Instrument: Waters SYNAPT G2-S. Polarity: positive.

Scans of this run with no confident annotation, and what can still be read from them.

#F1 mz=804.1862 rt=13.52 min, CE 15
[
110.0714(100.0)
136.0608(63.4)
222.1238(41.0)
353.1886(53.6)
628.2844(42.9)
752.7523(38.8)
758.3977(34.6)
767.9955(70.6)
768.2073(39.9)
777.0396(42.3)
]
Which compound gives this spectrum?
Small ions: 110.0714 C5H8N3+. The spectrum may be mixed.

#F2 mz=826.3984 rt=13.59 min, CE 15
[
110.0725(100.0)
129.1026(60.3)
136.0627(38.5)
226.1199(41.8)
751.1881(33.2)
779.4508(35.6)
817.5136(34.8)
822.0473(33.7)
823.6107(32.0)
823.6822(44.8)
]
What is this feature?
Small ions: 129.1026 C6H13N2O+. The spectrum may be mixed.

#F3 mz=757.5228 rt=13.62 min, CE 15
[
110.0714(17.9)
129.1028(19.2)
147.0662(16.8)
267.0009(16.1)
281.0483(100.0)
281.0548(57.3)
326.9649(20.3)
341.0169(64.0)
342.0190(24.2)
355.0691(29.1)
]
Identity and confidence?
Small ions: 129.1028 C6H13N2O+, 110.0714 C5H8N3+. The spectrum may be mixed.
